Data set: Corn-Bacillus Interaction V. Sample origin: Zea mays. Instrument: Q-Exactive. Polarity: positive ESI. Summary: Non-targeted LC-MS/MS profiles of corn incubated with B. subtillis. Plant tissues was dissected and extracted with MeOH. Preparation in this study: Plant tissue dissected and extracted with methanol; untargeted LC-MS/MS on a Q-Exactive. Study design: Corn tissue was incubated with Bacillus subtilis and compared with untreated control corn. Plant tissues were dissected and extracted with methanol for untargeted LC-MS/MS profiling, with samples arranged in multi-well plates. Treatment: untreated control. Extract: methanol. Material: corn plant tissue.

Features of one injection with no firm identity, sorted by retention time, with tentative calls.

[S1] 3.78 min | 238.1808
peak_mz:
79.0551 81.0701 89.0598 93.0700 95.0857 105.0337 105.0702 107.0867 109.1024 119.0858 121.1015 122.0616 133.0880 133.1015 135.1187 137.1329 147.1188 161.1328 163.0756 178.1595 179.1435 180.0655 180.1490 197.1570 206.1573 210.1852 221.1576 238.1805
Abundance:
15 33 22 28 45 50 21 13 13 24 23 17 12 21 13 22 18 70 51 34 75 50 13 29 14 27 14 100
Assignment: Best ion formula, uncertain: C14H24NO2+. This scan alone may not settle the call. Confidence 0.87.
Peaks: m/z 238.1805 C14H24NO2+ precursor; m/z 210.1852 C13H24NO+ loss of CO; m/z 179.1435 C12H19O+ loss of C2H5NO; m/z 178.1595 C12H20N+ loss of C2H4O2; m/z 161.1328 C12H17+ loss of C2H7NO2; m/z 137.1329 C10H17+; m/z 119.0858 C9H11+; m/z 105.0702 C8H9+; m/z 105.0337 C7H5O+; m/z 95.0857 C7H11+; m/z 93.0700 C7H9+; m/z 81.0701 C6H9+; m/z 79.0551 C6H7+

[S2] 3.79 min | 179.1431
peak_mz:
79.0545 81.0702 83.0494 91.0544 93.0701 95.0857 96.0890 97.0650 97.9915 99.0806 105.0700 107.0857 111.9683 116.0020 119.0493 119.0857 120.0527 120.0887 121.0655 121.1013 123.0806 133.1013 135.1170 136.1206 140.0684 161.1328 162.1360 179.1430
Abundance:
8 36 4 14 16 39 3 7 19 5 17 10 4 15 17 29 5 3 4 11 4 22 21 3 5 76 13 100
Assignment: Likely formula C12H18O ([M+H]+, ion C12H19O+). Confidence 0.83.
Peaks: m/z 179.1430 C12H19O+ precursor; m/z 161.1328 C12H17+ loss of H2O; m/z 135.1170 C10H15+ loss of C2H4O; m/z 123.0806 C8H11O+ loss of C4H8; m/z 121.0655 C8H9O+ loss of C4H10; m/z 119.0857 C9H11+ loss of C3H8O; m/z 107.0857 C8H11+ loss of C4H8O; m/z 105.0700 C8H9+ loss of C4H10O; m/z 99.0806 C6H11O+ loss of C6H8; m/z 97.0650 C6H9O+ loss of C6H10; m/z 95.0857 C7H11+ loss of C5H8O; m/z 93.0701 C7H9+ loss of C5H10O; m/z 91.0544 C7H7+ loss of C5H12O; m/z 83.0494 C5H7O+ loss of C7H12; m/z 81.0702 C6H9+ loss of C6H10O; m/z 79.0545 C6H7+

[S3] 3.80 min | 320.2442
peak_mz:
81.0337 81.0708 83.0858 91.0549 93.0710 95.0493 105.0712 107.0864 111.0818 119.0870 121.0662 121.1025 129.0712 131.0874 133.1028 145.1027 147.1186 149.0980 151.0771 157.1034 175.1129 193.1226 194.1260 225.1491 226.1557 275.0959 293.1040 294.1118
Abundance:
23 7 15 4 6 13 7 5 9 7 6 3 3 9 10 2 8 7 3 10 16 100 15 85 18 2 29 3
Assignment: Best ion formula, uncertain: C16H34NO5+. This spectrum alone may not be enough to confirm it. Confidence 0.69.
Peaks: m/z 225.1491 C13H21O3+ loss of C3H13NO2; m/z 175.1129 C12H15O+; m/z 107.0864 C8H11+; m/z 95.0493 C6H7O+; m/z 83.0858 C6H11+; m/z 81.0708 C6H9+; m/z 81.0337 C5H5O+

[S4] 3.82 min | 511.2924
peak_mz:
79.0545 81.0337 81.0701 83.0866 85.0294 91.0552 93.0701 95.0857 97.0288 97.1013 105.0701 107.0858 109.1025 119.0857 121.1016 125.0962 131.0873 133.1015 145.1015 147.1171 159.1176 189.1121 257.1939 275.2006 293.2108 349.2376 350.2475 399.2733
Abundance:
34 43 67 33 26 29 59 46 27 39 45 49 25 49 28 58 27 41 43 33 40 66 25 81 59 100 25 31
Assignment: Best ion formula, uncertain: C28H39N4O5+. This ion alone may not settle the call. Confidence 0.75.
Peaks: m/z 350.2475 C24H32NO+; m/z 293.2108 C18H29O3+; m/z 275.2006 C18H27O2+; m/z 189.1121 C9H17O4+; m/z 159.1176 C12H15+; m/z 147.1171 C11H15+; m/z 145.1015 C11H13+; m/z 125.0962 C8H13O+; m/z 119.0857 C9H11+; m/z 107.0858 C8H11+; m/z 105.0701 C8H9+; m/z 97.1013 C7H13+; m/z 97.0288 C5H5O2+; m/z 95.0857 C7H11+; m/z 93.0701 C7H9+; m/z 91.0552 C7H7+; m/z 85.0294 C4H5O2+; m/z 83.0866 C6H11+; m/z 81.0701 C6H9+; m/z 81.0337 C5H5O+; m/z 79.0545 C6H7+

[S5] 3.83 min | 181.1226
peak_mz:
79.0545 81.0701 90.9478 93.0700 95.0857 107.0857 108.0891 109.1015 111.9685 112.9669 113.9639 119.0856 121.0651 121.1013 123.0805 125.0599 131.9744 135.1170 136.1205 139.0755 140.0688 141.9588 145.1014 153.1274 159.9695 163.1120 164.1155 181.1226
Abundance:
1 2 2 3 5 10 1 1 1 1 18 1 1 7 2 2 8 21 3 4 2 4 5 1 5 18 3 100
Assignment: [M+H]+ of C11H16O2, probably Dihydroactinidiolide, CC1(C)CCCC2(C)OC(=O)C=C12. Confidence 0.80.
Structure candidates for C11H16O2 [M+H]+, most likely first: Dihydroactinidiolide, CC1(C)CCCC2(C)OC(=O)C=C12 0.80; none of these 0.20
Peaks: m/z 181.1226 C11H17O2+ precursor; m/z 163.1120 C11H15O+ loss of H2O; m/z 153.1274 C10H17O+ loss of CO; m/z 145.1014 C11H13+ loss of 2 H2O; m/z 139.0755 C8H11O2+ loss of C3H6; m/z 135.1170 C10H15+ loss of CH2O2; m/z 125.0599 C7H9O2+ loss of C4H8; m/z 123.0805 C8H11O+ loss of C3H6O; m/z 121.0651 C8H9O+ loss of C3H8O; m/z 119.0856 C9H11+ loss of C2H6O2; m/z 109.1015 C8H13+ loss of C3H4O2; m/z 107.0857 C8H11+ loss of C3H6O2; m/z 95.0857 C7H11+ loss of C4H6O2; m/z 93.0700 C7H9+ loss of C4H8O2; m/z 81.0701 C6H9+; m/z 79.0545 C6H7+

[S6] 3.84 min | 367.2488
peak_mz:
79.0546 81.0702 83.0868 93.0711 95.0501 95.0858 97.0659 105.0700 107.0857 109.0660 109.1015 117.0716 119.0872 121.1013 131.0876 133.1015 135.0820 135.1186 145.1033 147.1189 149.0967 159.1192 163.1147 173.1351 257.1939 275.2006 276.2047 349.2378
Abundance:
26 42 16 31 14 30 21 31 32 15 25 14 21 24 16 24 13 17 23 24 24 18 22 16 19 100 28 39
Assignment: Tentatively the lipid MG 18:4;O (C21H34O5, [M+H]+). Confidence 0.68.
Peaks: m/z 349.2378 C21H33O4+ loss of H2O; m/z 275.2006 C18H27O2+ loss of C3H8O3; m/z 149.0967 C10H13O+; m/z 109.1015 C8H13+; m/z 107.0857 C8H11+; m/z 105.0700 C8H9+; m/z 95.0858 C7H11+; m/z 95.0501 C6H7O+; m/z 81.0702 C6H9+; m/z 79.0546 C6H7+

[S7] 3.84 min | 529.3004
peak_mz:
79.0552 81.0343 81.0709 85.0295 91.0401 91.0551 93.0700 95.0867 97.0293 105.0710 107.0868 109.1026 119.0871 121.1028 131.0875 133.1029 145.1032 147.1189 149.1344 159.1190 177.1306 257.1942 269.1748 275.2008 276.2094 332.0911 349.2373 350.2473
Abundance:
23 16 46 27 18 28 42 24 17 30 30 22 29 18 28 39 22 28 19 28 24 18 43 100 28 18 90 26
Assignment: Ion formula C27H45O10+; adduct and structure open. This scan alone may not settle the call. Confidence 0.92.
Peaks: m/z 350.2473 C21H34O4+•; m/z 349.2373 C21H33O4+; m/z 276.2094 C18H28O2+•; m/z 275.2008 C18H27O2+; m/z 269.1748 C15H25O4+; m/z 97.0293 C5H5O2+; m/z 93.0700 C7H9+; m/z 91.0551 C7H7+; m/z 81.0709 C6H9+; m/z 81.0343 C5H5O+; m/z 79.0552 C6H7+

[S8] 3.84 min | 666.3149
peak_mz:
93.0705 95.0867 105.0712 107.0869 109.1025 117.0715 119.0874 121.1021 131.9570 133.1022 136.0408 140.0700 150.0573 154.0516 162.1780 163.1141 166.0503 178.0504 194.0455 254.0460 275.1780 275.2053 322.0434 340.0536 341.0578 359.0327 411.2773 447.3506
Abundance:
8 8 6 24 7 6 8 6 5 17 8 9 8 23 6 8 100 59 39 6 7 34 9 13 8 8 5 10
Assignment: Low-mass fragments fit 93.0705 C7H9+. No formula scored well. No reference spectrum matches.

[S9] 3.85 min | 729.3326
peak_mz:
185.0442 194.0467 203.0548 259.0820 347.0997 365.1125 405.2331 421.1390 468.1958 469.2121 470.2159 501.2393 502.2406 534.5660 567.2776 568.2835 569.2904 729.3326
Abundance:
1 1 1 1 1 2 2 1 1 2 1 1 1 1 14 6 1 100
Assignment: Likely formula C33H54O16 ([M+Na]+, ion C33H54NaO16+). Confidence 0.81.
Peaks: m/z 729.3326 C33H54NaO16+ precursor; m/z 567.2776 C27H44NaO11+; m/z 259.0820 C11H15O7+; m/z 203.0548 C8H11O6+; m/z 185.0442 C8H9O5+

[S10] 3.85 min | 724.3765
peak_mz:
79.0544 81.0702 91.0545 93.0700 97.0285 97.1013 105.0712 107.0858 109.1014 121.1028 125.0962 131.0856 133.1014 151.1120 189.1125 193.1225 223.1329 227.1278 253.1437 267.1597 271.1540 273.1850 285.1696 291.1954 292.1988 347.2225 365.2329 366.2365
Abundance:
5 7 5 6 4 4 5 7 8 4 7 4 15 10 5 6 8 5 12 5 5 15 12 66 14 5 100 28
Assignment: Likely formula C33H54O16 ([M+NH4]+, ion C33H58NO16+). This ion alone may not settle the call. Confidence 0.77.
Peaks: m/z 365.2329 C21H33O5+; m/z 347.2225 C21H31O4+; m/z 291.1954 C18H27O3+; m/z 285.1696 C15H25O5+; m/z 273.1850 C18H25O2+; m/z 271.1540 C14H23O5+; m/z 267.1597 C15H23O4+; m/z 253.1437 C14H21O4+; m/z 227.1278 C12H19O4+; m/z 223.1329 C13H19O3+; m/z 193.1225 C12H17O2+; m/z 189.1125 C9H17O4+; m/z 151.1120 C10H15O+; m/z 125.0962 C8H13O+; m/z 109.1014 C8H13+; m/z 107.0858 C8H11+; m/z 97.0285 C5H5O2+; m/z 93.0700 C7H9+; m/z 91.0545 C7H7+; m/z 81.0702 C6H9+; m/z 79.0544 C6H7+

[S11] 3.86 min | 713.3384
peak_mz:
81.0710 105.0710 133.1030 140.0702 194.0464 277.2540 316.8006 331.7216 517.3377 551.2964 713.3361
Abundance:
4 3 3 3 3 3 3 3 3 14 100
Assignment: Best ion formula, uncertain: C33H54NaO15+. This ion alone may not settle the call.

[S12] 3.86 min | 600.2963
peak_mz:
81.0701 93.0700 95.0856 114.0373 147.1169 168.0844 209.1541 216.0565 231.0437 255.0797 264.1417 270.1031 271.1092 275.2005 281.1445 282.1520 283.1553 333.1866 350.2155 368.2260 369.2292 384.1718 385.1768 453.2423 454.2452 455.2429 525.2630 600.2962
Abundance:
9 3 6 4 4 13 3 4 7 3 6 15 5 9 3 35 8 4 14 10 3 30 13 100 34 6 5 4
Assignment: Best ion formula, uncertain: C28H46N3O9S+. This scan alone may not settle the call. Confidence 0.67.
Peaks: m/z 600.2962 C28H46N3O9S+ precursor; m/z 525.2630 C26H41N2O7S+ loss of C2H5NO2; m/z 453.2423 C23H37N2O5S+; m/z 384.1718 C18H28N2O5S+•; m/z 368.2260 C20H34NO3S+; m/z 350.2155 C20H32NO2S+; m/z 282.1520 C15H24NO2S+; m/z 275.2005 C18H27O2+; m/z 270.1031 C18H12N3+; m/z 264.1417 C15H22NOS+; m/z 168.0844 C9H14NS+; m/z 114.0373 C5H8NS+; m/z 95.0856 C7H11+; m/z 81.0701 C6H9+

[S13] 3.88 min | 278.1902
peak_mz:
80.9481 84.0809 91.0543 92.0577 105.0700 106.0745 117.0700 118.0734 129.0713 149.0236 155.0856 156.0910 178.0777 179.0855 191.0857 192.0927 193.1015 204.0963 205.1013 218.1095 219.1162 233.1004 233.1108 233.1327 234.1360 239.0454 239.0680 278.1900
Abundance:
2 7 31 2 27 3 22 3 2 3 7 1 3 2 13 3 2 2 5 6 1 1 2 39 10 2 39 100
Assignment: Ion formula C20H24N+; adduct and structure open. Confidence 1.00.
Peaks: m/z 278.1900 C20H24N+ precursor; m/z 233.1327 C18H17+ loss of C2H7N; m/z 218.1095 C17H14+•; m/z 205.1013 C16H13+ loss of C4H11N; m/z 193.1015 C15H13+ loss of C5H11N; m/z 191.0857 C15H11+ loss of C5H13N; m/z 179.0855 C14H11+ loss of C6H13N; m/z 155.0856 C12H11+; m/z 117.0700 C9H9+; m/z 105.0700 C8H9+; m/z 91.0543 C7H7+; m/z 84.0809 C5H10N+

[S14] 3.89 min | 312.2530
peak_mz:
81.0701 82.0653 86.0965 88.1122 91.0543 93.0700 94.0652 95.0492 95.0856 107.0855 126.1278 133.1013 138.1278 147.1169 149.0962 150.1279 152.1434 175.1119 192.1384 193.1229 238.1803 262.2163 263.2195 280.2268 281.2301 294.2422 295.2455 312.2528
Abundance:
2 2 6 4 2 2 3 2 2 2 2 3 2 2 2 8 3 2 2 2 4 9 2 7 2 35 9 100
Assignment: Ion formula C18H34NO3+; adduct and structure open. This scan alone may not settle the call. Confidence 0.92.
Peaks: m/z 312.2528 C18H34NO3+ precursor; m/z 294.2422 C18H32NO2+ loss of H2O; m/z 280.2268 C17H30NO2+ loss of CH4O; m/z 262.2163 C17H28NO+ loss of CH6O2; m/z 238.1803 C14H24NO2+ loss of C4H10O; m/z 152.1434 C10H18N+; m/z 150.1279 C10H16N+; m/z 149.0962 C10H13O+; m/z 147.1169 C11H15+; m/z 138.1278 C9H16N+; m/z 126.1278 C8H16N+; m/z 107.0855 C8H11+; m/z 95.0856 C7H11+; m/z 95.0492 C6H7O+; m/z 94.0652 C6H8N+; m/z 93.0700 C7H9+; m/z 91.0543 C7H7+; m/z 88.1122 C5H14N+; m/z 86.0965 C5H12N+; m/z 82.0653 C5H8N+; m/z 81.0701 C6H9+

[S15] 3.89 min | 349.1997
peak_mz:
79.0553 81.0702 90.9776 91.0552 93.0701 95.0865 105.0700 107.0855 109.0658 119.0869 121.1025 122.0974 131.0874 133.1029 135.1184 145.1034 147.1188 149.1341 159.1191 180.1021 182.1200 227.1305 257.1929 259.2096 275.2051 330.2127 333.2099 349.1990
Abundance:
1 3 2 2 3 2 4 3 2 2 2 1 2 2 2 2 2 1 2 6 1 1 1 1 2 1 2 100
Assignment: Best ion formula, uncertain: C20H29O5+. This scan alone may not settle the call.

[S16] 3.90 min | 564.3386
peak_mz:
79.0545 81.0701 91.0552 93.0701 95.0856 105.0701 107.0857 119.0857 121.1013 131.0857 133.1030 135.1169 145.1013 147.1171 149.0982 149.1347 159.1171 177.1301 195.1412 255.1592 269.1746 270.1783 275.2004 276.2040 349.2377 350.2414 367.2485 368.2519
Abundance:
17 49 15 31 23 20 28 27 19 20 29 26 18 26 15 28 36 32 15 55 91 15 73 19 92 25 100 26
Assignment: Likely formula C27H46O11 ([M+NH4]+, ion C27H50NO11+). This scan alone may not settle the call. Confidence 0.84.
Peaks: m/z 367.2485 C21H35O5+; m/z 275.2004 C18H27O2+; m/z 269.1746 C15H25O4+; m/z 255.1592 C14H23O4+; m/z 159.1171 C12H15+; m/z 147.1171 C11H15+; m/z 145.1013 C11H13+; m/z 135.1169 C10H15+; m/z 131.0857 C10H11+; m/z 119.0857 C9H11+; m/z 107.0857 C8H11+; m/z 105.0701 C8H9+; m/z 95.0856 C7H11+; m/z 93.0701 C7H9+; m/z 91.0552 C7H7+; m/z 81.0701 C6H9+; m/z 79.0545 C6H7+

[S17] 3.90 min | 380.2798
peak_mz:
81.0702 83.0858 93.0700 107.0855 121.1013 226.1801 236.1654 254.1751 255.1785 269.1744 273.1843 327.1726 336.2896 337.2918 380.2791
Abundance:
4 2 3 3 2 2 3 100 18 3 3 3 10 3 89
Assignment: Best ion formula, uncertain: C22H38NO4+. Confidence 0.63.
Peaks: m/z 380.2791 C22H38NO4+ precursor; m/z 336.2896 C21H38NO2+ loss of CO2; m/z 254.1751 C14H24NO3+; m/z 81.0702 C6H9+

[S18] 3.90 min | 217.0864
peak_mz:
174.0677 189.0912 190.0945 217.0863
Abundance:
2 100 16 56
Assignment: Best ion formula, uncertain: C13H13O3+. Confidence 0.63.
Peaks: m/z 217.0863 C13H13O3+ precursor; m/z 189.0912 C12H13O2+ loss of CO

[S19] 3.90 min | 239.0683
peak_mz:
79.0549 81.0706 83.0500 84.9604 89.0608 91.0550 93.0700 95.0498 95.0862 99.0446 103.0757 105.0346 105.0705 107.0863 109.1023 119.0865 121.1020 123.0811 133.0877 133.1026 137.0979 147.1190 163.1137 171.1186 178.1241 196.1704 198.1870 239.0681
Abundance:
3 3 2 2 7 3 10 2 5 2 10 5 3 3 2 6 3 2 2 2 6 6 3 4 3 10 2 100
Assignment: Ion formula C13H12NaO3+; adduct and structure open. This ion alone may not settle the call.
